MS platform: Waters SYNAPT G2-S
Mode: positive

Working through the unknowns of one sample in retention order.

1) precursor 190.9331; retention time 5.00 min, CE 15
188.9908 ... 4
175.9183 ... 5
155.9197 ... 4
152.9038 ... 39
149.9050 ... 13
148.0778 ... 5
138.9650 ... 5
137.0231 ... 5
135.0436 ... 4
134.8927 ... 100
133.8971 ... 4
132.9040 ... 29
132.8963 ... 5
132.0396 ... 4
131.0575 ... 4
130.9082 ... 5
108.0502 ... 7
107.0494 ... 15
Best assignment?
Likely inorganic or metal-containing ion.

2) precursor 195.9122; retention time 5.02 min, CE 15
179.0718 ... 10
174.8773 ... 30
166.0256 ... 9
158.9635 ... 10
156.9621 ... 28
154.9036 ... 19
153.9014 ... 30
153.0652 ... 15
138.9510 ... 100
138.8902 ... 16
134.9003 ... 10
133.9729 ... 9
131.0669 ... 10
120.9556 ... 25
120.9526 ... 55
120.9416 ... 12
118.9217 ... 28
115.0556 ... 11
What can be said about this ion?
Mass differences fit C2H2O to 153.9014. No formula scored well. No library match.

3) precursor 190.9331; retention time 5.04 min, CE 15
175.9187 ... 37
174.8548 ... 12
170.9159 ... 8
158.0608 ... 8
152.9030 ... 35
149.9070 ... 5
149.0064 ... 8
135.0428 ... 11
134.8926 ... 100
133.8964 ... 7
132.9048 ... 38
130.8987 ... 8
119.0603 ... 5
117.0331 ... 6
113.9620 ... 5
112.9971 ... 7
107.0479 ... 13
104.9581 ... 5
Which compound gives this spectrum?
Likely inorganic or metal-containing ion.

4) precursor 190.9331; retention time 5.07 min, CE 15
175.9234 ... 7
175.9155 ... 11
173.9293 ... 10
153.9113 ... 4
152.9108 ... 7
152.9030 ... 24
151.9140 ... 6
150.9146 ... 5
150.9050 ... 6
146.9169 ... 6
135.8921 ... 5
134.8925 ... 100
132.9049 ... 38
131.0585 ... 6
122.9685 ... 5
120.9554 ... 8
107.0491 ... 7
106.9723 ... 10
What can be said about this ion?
Likely inorganic or metal-containing ion.

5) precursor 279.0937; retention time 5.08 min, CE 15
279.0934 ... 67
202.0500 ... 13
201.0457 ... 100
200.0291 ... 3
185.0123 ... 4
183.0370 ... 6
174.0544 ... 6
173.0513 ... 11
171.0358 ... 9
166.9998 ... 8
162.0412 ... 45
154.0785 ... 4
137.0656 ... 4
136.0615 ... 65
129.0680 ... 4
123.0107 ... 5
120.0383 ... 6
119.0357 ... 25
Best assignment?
[M+H]+ of C18H15OP; a weak lead is Triphenylphosphine oxide, O=P(c1ccccc1)(c1ccccc1)c1ccccc1 or something close to it.

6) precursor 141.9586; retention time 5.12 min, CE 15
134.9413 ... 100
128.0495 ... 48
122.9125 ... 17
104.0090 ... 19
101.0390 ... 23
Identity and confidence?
No formula scored well. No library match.

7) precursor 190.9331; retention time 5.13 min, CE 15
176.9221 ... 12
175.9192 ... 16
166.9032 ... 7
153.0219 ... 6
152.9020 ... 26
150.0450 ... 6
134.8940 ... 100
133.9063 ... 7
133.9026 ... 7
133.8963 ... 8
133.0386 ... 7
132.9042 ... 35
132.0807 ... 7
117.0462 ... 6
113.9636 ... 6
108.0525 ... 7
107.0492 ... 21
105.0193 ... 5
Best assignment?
Likely inorganic or metal-containing ion.

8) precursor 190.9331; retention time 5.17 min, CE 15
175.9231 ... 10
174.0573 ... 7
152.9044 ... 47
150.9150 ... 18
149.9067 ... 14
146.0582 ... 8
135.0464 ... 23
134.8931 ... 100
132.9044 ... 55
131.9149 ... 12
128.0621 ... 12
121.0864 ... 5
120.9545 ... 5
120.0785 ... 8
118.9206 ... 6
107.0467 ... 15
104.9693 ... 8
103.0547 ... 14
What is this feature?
Likely inorganic or metal-containing ion.

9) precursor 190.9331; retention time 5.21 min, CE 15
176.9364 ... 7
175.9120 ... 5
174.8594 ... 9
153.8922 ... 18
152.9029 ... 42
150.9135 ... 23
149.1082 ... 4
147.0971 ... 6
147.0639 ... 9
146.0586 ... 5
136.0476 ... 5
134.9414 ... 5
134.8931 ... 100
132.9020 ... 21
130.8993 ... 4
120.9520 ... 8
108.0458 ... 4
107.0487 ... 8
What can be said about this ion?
Likely inorganic or metal-containing ion. A better scan would help confirm this.

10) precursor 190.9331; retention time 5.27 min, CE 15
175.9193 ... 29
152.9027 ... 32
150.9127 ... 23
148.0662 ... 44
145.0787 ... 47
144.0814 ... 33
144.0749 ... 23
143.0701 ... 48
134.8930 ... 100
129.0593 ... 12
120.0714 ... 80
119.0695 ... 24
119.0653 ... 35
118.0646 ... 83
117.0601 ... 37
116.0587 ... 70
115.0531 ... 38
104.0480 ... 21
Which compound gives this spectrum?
Likely inorganic or metal-containing ion. A better scan would help confirm this.

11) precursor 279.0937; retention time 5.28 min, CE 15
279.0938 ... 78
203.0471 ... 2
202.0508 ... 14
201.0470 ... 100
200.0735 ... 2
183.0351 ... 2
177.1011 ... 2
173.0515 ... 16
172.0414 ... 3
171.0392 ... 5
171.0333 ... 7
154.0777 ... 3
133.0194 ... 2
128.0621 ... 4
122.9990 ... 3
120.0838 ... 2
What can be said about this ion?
Likely Triphenylphosphine oxide, O=P(c1ccccc1)(c1ccccc1)c1ccccc1 (C18H15OP, [M+H]+).

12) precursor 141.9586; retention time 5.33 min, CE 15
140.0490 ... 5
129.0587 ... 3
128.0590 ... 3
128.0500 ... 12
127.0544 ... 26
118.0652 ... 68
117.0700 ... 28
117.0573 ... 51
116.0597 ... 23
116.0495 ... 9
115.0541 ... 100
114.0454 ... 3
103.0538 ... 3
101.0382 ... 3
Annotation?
No formula scored well. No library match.

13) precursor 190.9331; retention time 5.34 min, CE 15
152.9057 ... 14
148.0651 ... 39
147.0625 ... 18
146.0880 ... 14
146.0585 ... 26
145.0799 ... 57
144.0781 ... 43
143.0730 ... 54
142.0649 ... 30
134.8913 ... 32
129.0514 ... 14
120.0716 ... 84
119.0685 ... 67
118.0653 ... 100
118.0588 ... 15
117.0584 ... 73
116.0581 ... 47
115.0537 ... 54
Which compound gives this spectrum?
Likely inorganic or metal-containing ion. A better scan would help confirm this.

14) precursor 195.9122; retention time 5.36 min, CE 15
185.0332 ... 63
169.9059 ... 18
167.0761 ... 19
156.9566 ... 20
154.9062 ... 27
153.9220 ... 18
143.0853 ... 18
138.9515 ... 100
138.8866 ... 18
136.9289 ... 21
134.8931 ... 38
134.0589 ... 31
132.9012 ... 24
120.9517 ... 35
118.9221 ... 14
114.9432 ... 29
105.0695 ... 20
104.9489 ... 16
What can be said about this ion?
No formula scored well. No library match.

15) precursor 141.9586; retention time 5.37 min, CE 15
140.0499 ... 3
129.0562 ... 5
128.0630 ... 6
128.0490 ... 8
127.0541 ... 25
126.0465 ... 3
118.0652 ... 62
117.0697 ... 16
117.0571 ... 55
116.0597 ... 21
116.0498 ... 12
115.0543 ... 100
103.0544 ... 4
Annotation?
No formula scored well. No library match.
